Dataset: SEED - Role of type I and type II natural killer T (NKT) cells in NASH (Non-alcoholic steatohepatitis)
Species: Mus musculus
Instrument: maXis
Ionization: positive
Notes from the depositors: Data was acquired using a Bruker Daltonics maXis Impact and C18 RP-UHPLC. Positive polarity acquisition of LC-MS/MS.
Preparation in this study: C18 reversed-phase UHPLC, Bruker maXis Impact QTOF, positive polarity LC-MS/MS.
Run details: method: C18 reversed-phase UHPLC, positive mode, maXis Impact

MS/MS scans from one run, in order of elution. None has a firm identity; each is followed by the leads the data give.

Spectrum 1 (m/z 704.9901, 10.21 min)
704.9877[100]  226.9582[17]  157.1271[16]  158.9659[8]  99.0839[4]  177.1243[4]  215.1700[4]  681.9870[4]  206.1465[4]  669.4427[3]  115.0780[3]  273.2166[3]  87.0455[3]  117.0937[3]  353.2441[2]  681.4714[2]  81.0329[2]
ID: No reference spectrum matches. Ranked ion formulas (unconfirmed): C19H22BrF3KN4O14+ 1.00. Top candidate: [M+K]+ of C19H22BrF3N4O14. Under C19H22BrF3KN4O14+: peaks explained: 206.1465 C9H18F2N3+, 177.1243 C7H17N2O3+, 87.0455 C4H7O2+, 81.0329 C5H5O+.

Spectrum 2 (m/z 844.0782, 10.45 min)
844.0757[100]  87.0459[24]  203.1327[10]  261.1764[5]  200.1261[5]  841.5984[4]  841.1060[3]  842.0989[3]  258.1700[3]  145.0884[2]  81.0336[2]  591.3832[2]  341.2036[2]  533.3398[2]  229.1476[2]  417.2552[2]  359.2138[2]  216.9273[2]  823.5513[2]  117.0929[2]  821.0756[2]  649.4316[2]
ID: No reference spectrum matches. Formula: undetermined. By mass alone: 117.0929 C6H13O2+, 87.0459 C4H7O2+.

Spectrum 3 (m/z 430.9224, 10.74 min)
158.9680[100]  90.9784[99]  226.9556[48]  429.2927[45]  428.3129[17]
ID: Likely inorganic or metal-containing ion. (p = 0.80)

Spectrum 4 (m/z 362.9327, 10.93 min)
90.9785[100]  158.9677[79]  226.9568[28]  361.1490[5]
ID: Likely salt cluster ion: C2H9O10SNa6+. (p = 0.97)

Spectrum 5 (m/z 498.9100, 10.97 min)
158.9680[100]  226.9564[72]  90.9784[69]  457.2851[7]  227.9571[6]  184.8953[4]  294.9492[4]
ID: Likely inorganic or metal-containing ion. (p = 0.80)

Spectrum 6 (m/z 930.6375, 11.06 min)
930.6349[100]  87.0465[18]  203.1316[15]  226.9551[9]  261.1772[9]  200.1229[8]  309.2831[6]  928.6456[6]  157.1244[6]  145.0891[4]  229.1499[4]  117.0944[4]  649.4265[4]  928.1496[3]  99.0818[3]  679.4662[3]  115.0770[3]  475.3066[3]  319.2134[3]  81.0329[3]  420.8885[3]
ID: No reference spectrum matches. Formula: undetermined. By mass alone: 157.1244 C9H17O2+, 115.0770 C6H11O2+.

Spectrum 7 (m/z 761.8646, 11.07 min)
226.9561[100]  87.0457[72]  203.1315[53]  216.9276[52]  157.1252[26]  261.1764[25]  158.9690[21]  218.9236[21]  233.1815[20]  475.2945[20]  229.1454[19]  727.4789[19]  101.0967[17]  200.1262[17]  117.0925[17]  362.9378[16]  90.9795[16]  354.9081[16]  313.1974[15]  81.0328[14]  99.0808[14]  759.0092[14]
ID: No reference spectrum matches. Formula: undetermined. By mass alone: 117.0925 C6H13O2+, 87.0457 C4H7O2+.

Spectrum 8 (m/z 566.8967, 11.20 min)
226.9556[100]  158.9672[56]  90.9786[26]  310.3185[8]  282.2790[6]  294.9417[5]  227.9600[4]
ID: Likely inorganic or metal-containing ion. (p = 0.80)
